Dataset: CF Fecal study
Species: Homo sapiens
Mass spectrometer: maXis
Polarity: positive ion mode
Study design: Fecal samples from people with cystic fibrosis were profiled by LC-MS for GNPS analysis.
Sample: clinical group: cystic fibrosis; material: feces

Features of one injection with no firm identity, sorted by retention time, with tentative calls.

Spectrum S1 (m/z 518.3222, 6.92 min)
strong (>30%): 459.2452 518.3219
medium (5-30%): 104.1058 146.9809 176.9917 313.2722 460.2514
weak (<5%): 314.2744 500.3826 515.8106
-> The ion is C24H50NNaO7P+. A better scan would help confirm this.

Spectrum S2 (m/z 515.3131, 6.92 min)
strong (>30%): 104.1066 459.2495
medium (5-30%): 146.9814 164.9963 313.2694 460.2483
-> Losses from the precursor: C4H8 to 459.2495. Small ions: 104.1066 C5H14NO+.

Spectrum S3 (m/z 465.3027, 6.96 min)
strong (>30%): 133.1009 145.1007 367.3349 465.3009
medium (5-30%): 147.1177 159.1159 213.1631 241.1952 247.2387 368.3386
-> Tentative composition C27H45O4S+. A better scan would help confirm this.
Structure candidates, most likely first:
Vitamin D3 sulfoconjugate, C=C1CCC(OS(=O)(=O)O)CC1=CC=C1CCCC2(C)C1CCC2C(C)CCCC(C)C as [M+H]+: 6%
CC(C)CCCC(C)C1CCC2C3CC=C4CCCC5(OS(=O)(=O)O5)C4(C)C3CCC12C as [M+H]+: 4%
CC(C)CCCC(C)C1CCC2C3C(O)C=C4CC(OS(=O)(=O)O)CCC4(C)C3CCC12C as [M+H-H2O]+: 4%
cholesta-5,7-dien-3beta-ol 3-sulfate, CC(C)CCCC(C)C1CCC2C3=CC=C4CC(OS(=O)(=O)O)CCC4(C)C3CCC21C as [M+H]+: 4%
something else: 82%
Assigned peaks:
m/z 133.1009 C10H13+
m/z 145.1007 C11H13+
m/z 159.1159 C12H15+
m/z 213.1631 C16H21+
m/z 241.1952 C18H25+
m/z 367.3349 C27H43+ (loss of H2O4S)
m/z 465.3009 C27H45O4S+ (precursor)

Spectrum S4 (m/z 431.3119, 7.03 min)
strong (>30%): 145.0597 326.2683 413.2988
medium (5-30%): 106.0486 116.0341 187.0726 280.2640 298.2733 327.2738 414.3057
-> Small ions: 116.0341 C4H6NO3+.

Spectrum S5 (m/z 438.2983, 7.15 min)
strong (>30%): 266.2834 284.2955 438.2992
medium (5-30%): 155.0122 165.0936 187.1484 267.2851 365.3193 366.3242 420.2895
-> A weak lead: LPE O-16:1, C21H44NO6P, [M+H]+.

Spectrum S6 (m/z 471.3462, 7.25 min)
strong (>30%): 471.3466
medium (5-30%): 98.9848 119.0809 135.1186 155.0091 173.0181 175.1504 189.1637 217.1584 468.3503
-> Tentative composition C30H47O4+.

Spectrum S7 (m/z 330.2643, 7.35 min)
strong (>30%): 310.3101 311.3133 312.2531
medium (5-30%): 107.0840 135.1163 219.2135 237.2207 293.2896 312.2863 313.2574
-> The ion is C18H36NO4+. A better scan would help confirm this. Much of the strong signal is not assigned to this ion.

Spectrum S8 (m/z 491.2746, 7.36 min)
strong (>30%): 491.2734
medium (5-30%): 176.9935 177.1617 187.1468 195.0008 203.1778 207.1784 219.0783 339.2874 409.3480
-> The ion is C22H45NaO8P+. This ion alone may not settle the call.

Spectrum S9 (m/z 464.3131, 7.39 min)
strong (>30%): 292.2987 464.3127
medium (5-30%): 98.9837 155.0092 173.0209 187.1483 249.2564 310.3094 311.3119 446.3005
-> A weak lead: LPE O-18:2, C23H46NO6P, [M+H]+.
Assigned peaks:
m/z 98.9837 H4O4P+
m/z 173.0209 C3H10O6P+
m/z 187.1483 C14H19+
m/z 249.2564 C18H33+
m/z 292.2987 C20H38N+ (loss of C3H9O6P)
m/z 310.3094 C20H40NO+ (loss of C3H7O5P)
m/z 446.3005 C23H45NO5P+ (loss of H2O)
m/z 464.3127 C23H47NO6P+ (precursor)

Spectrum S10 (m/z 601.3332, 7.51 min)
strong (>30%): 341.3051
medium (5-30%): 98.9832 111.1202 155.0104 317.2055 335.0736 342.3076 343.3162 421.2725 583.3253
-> Probably LPI 18:0, C27H53O12P, as [M+H]+.
Assigned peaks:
m/z 98.9832 H4O4P+
m/z 155.0104 C3H8O5P+
m/z 335.0736 C9H20O11P+
m/z 341.3051 C21H41O3+
m/z 421.2725 C21H42O6P+ (loss of C6H12O6)
m/z 583.3253 C27H52O11P+ (loss of H2O)

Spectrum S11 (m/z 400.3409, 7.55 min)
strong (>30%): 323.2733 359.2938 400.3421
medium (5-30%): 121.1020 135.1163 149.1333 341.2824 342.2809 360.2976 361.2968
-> The ion is C23H46NO4+. A better scan would help confirm this.

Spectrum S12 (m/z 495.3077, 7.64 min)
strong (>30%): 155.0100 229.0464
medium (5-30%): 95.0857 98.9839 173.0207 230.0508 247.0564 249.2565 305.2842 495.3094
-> Probably LPG O-18:2, C24H47O8P, as [M+H]+.
Assigned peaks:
m/z 95.0857 C7H11+
m/z 98.9839 H4O4P+
m/z 155.0100 C3H8O5P+
m/z 173.0207 C3H10O6P+
m/z 229.0464 C6H14O7P+
m/z 247.0564 C6H16O8P+
m/z 249.2565 C18H33+
m/z 305.2842 C21H37O+ (loss of C3H11O7P)
m/z 495.3094 C24H48O8P+ (precursor)

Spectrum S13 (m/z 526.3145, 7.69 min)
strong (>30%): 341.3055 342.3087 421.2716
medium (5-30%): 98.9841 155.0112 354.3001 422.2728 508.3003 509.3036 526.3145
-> Probably LPS 18:0, C24H48NO9P, as [M+H]+.
Assigned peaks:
m/z 98.9841 H4O4P+
m/z 155.0112 C3H8O5P+
m/z 341.3055 C21H41O3+ (loss of C3H8NO6P)
m/z 354.3001 C21H40NO3+ (loss of C3H9O6P)
m/z 421.2716 C21H42O6P+ (loss of C3H7NO3)
m/z 526.3145 C24H49NO9P+ (precursor)

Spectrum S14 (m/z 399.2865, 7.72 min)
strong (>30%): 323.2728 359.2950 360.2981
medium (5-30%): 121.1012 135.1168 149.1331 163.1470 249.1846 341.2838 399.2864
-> Likely Lithocholic acid, CC(CCC(=O)O)C1CCC2C3CCC4CC(O)CCC4(C)C3CCC12C or a close isomer (C24H40O3, [M+Na]+).
Structure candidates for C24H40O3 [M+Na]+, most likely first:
Lithocholic acid, CC(CCC(=O)O)C1CCC2C3CCC4CC(O)CCC4(C)C3CCC12C: 49%
CC(CCC(=O)O)C1CCC2C3CCC4CCCCC4(C)C3C(O)CC12C: 10%
7alpha-Hydroxy-5beta-cholan-24-oic Acid, CC(CCC(=O)O)C1CCC2C3C(O)CC4CCCCC4(C)C3CCC12C: 9%
CC(CCC(=O)O)C1CCC2C3CC(O)C4CCCCC4(C)C3CCC12C: 4%
CC(CCC(=O)O)C1CCC2C3CCC4CC(O)CCC4C3CCCC12C: 4%
something else: 24%
Assigned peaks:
m/z 121.1012 C9H13+
m/z 135.1168 C10H15+
m/z 149.1331 C11H17+
m/z 163.1470 C12H19+
m/z 249.1846 C16H25O2+ (loss of C8H15NaO)
m/z 323.2728 C24H35+ (loss of H5NaO3)
m/z 341.2838 C24H37O+ (loss of H3NaO2)
m/z 359.2950 C24H39O2+ (loss of HNaO)
m/z 399.2864 C24H40NaO3+ (precursor)

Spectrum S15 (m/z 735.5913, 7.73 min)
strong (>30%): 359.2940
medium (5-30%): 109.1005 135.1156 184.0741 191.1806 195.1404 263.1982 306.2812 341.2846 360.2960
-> Tentatively CC(CCC(=O)OC1CCC2(C)C(CCC3C2CCC2(C)C(C(C)CCC(=O)O)CCC32)C1)C1CCC2C3CCC4CC(O)CCC4(C)C3CCC12C or a related isomer (C48H78O5, [M+H]+). Class: Steroids and steroid derivatives. A better scan would help confirm this.
Structure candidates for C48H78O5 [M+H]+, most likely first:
CC(CCC(=O)OC1CCC2(C)C(CCC3C2CCC2(C)C(C(C)CCC(=O)O)CCC32)C1)C1CCC2C3CCC4CC(O)CCC4(C)C3CCC12C: 17%
CC(CCC(=O)OC(=O)CCC(C)C1CCC2C3CCC4CC(O)CCC4(C)C3CCC12C)C1CCC2C3CCC4CC(O)CCC4(C)C3CCC12C: 9%
something else: 74%
Assigned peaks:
m/z 109.1005 C8H13+
m/z 341.2846 C24H37O+
m/z 359.2940 C24H39O2+
